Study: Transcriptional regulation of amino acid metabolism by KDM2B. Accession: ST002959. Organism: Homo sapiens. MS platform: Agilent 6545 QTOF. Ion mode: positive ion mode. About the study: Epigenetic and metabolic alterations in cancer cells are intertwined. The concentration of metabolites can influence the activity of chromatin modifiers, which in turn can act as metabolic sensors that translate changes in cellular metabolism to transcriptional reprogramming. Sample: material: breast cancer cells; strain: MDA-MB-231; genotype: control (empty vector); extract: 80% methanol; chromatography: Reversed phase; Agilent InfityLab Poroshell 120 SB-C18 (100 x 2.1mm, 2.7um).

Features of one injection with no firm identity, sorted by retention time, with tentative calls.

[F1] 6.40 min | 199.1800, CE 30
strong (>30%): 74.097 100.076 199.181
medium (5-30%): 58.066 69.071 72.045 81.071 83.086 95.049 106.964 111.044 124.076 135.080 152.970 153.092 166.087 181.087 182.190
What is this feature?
Best ion formula, uncertain: C11H23N2O+.
Peaks:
58.066 C3H8N+ (loss of C8H15NO)
69.071 C5H9+ (loss of C6H14N2O)
72.045 C3H6NO+ (loss of C8H17N)
74.097 C4H12N+ (loss of C7H11NO)
81.071 C6H9+ (loss of C5H14N2O)
83.086 C6H11+ (loss of C5H12N2O)
95.049 C6H7O+ (loss of C5H16N2)
100.076 C5H10NO+ (loss of C6H13N)
199.181 precursor

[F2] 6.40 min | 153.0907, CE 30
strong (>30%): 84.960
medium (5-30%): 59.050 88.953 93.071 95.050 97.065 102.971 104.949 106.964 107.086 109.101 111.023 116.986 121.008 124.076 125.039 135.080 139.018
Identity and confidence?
Ion C9H13O2+, likely [M+H]+ of C9H12O2; structure open. Some main peaks are unassigned, so the spectrum may be mixed.

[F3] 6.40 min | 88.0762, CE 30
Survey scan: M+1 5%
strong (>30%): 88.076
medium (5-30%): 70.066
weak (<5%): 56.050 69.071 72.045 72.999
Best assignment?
The ion is C4H10NO+.
Peaks:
56.050 C3H6N+ (loss of CH4O)
70.066 C4H8N+ (loss of H2O)
88.076 precursor
Possible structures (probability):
0.28 Diethanolamine, OCCNCCO as [M+H-H2O]+
0.05 1,2-dimethylaziridin-2-ol, CN1CC1(C)O as [M+H]+
0.04 2-(1-Aziridinyl)ethanol, OCCN1CC1 as [M+H]+
0.63 something else

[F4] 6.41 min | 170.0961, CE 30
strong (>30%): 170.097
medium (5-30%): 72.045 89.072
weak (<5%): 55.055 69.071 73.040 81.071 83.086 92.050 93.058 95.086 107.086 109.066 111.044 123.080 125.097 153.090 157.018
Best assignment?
The ion is C12H12N+.

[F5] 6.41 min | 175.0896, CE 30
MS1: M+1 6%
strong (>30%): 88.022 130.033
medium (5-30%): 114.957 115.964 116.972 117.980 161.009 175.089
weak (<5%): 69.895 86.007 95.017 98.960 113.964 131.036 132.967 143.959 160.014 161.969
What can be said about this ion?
Ion C7H15N2OS+, likely [M+H]+ of C7H14N2OS; structure open.
Peaks:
88.022 C3H6NS+ (loss of C4H9NO)
130.033 C5H8NOS+ (loss of C2H7N)
175.089 precursor
Possible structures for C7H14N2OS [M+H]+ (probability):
0.37 N,N-dimethylmorpholine-4-carbothioamide, CN(C)C(=S)N1CCOCC1
0.63 something else

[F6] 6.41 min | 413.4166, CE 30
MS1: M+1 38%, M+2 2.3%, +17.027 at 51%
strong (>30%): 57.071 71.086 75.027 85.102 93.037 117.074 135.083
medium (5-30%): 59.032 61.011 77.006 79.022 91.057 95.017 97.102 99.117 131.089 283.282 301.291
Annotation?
Low-mass fragments fit 99.117 C7H15+, 97.102 C7H13+, 85.102 C6H13+. No confident formula. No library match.

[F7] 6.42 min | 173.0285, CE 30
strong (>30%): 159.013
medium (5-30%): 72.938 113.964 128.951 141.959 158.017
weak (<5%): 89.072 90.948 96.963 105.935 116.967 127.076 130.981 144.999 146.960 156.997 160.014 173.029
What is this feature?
Reads as inorganic or metal-containing ion.

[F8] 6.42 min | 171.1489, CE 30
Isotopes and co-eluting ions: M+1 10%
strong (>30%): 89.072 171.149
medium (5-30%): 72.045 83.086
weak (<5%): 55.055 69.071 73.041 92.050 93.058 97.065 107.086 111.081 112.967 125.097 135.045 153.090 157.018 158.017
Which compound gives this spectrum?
Tentatively 3-Cyclohexyl-1,1-dimethylurea, CN(C)C(=O)NC1CCCCC1 (C9H18N2O, [M+H]+).
Peaks:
72.045 C3H6NO+ (loss of C6H13N)
83.086 C6H11+ (loss of C3H8N2O)
89.072 C3H9N2O+ (loss of C6H10)
111.081 C7H11O+ (loss of C2H8N2)
125.097 C8H13O+ (loss of CH6N2)
171.149 precursor
Possible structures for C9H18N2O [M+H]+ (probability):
0.64 3-Cyclohexyl-1,1-dimethylurea, CN(C)C(=O)NC1CCCCC1
0.36 something else

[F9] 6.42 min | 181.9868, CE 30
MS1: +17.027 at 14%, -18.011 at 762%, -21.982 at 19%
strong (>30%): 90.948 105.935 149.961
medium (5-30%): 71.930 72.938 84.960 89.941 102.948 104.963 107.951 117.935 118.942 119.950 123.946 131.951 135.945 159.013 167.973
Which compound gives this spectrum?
Reads as inorganic or metal-containing ion.

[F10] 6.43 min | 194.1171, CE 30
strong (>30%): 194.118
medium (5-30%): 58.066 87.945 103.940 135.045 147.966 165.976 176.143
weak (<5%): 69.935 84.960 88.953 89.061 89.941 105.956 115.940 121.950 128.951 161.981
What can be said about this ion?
Best ion formula, uncertain: C11H16NO2+. This scan alone may not settle the call.

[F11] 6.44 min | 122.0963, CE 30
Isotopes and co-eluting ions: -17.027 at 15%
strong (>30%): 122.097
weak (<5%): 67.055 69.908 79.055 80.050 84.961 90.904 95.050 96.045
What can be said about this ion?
The ion is C8H12N+. This scan alone may not settle the call.

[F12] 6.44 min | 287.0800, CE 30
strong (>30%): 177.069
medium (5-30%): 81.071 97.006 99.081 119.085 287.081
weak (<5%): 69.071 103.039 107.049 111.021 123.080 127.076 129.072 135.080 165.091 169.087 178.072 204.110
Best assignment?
[M+H]+ of C9H20O6P2, probably CCC1(COP(C)(=O)OC)COP(C)(=O)OC1. Likely class: Organooxygen compounds.
Peaks:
81.071 C6H9+
97.006 CH6O3P+ (loss of C8H15O3P)
99.081 C6H11O+ (loss of C3H10O5P2)
119.085 C9H11+ (loss of H10O6P2)
135.080 C9H11O+ (loss of H10O5P2)
177.069 C7H14O3P+ (piece *CC1(CC)COP(C)(=O)OC1)
287.081 precursor
Possible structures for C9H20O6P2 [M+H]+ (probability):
0.75 CCC1(COP(C)(=O)OC)COP(C)(=O)OC1
0.25 something else

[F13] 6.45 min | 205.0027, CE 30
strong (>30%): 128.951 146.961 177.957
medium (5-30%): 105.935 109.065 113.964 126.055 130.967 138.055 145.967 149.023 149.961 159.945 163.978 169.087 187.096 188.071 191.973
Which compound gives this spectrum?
Reads as inorganic or metal-containing ion.

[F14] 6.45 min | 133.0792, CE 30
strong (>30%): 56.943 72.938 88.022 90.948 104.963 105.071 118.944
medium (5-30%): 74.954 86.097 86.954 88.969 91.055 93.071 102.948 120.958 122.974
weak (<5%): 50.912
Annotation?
Best ion formula, uncertain: C5H13N2S+. Some main peaks are unassigned, so the spectrum may be mixed.

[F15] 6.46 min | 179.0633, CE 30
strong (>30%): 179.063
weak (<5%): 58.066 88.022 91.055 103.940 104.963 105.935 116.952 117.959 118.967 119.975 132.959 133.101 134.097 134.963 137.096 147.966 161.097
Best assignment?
Reads as inorganic or metal-containing ion. This scan alone may not settle the call.
